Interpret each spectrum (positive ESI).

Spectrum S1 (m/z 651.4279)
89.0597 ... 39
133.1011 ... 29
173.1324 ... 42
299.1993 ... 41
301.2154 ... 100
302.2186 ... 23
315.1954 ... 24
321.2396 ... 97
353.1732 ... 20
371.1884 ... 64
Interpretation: By mass alone: 173.1324 C13H17+, 133.1011 C10H13+, 89.0597 C4H9O2+. Elutes at 328 s.

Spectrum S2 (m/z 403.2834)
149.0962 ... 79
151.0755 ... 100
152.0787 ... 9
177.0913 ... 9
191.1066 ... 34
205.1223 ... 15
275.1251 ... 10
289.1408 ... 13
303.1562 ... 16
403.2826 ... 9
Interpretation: Tentative composition C25H39O4+. Elutes at 326 s.
Annotated peaks: m/z 149.0962 C10H13O+; m/z 151.0755 C9H11O2+; m/z 177.0913 C11H13O2+; m/z 191.1066 C12H15O2+; m/z 205.1223 C13H17O2+ (loss of C12H22O2); m/z 403.2826 precursor

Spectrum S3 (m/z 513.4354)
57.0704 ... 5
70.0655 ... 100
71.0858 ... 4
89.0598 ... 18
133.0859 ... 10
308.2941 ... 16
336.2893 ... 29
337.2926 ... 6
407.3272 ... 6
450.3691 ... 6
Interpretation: Tentative composition C28H57N4O4+. Elutes at 329 s.
Candidates for C28H56N4O4 [M+H]+, with the chance of each: CCCCCCCCCCCCCCCCCC(=O)NC(CCCN)C(=O)NC(CCCN)C(=O)O, p=0.08; CCCCCCCCCCCCCCCC(=O)NC(CCCN)C(=O)NC(CCCN)C(=O)OCC, p=0.07; other, p=0.85
Annotated peaks: m/z 57.0704 C4H9+; m/z 70.0655 C4H8N+; m/z 71.0858 C5H11+; m/z 308.2941 C20H38NO+; m/z 336.2893 C21H38NO2+ (loss of C7H19N3O2); m/z 450.3691 C26H48N3O3+ (loss of C2H9NO)

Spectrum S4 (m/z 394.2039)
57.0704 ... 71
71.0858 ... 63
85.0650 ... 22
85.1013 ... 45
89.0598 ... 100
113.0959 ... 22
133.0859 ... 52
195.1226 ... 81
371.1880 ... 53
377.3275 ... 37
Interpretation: By mass alone: 89.0598 C4H9O2+, 85.1013 C6H13+, 71.0858 C5H11+, 57.0704 C4H9+. Elutes at 328 s.

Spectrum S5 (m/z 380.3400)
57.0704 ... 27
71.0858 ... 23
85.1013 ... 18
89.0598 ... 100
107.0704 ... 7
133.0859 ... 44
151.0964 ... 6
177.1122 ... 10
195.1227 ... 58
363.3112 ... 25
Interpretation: [M+NH4]+ of C20H42O5; probably 3,6,9,12-Tetraoxatetracosan-1-ol, CCCCCCCCCCCCOCCOCCOCCOCCO or a near isomer. Likely class: Organooxygen compounds. Elutes at 329 s.
Candidates for C20H42O5 [M+NH4]+, with the chance of each: 3,6,9,12-Tetraoxatetracosan-1-ol, CCCCCCCCCCCCOCCOCCOCCOCCO, p=0.79; 2-[2-[2-[2-(5-methylundecoxy)ethoxy]ethoxy]ethoxy]ethanol, CCCCCCC(C)CCCCOCCOCCOCCOCCO, p=0.05; other, p=0.16
Annotated peaks: m/z 57.0704 C4H9+; m/z 71.0858 C5H11+; m/z 85.1013 C6H13+; m/z 107.0704 C4H11O3+; m/z 151.0964 C6H15O4+; m/z 195.1227 C8H19O5+ (loss of C12H27N); m/z 363.3112 C20H43O5+ (loss of NH3)

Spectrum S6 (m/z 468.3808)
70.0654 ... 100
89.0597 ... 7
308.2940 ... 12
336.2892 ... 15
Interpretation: By mass alone: 89.0597 C4H9O2+, 70.0654 C4H8N+. Formula candidates: C26H50N3O4+ 0.18; C29H51NNaO2+ 0.08. Elutes at 329 s.

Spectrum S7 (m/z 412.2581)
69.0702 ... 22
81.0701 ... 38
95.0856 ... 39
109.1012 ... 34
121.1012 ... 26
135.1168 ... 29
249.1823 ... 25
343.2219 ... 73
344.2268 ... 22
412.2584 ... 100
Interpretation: By mass alone: 135.1168 C10H15+, 121.1012 C9H13+, 109.1012 C8H13+, 95.0856 C7H11+, 81.0701 C6H9+, 69.0702 C5H9+. Elutes at 326 s.

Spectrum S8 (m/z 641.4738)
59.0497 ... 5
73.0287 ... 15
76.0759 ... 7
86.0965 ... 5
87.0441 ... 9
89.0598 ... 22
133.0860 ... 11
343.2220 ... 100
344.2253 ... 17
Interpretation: Tentative composition C40H65O6+. A better scan would help confirm this. Some main peaks are unassigned, so the spectrum may be mixed. Elutes at 328 s.

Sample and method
Species: Rattus norvegicus
Acquired on: Q Exactive
Preparation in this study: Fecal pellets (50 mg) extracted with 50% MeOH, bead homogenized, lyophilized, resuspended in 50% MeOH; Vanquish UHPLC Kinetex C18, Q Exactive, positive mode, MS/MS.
Run details: material: feces
Dataset: ONR RatStudy
Tags: Sleep Deprivation
MassIVE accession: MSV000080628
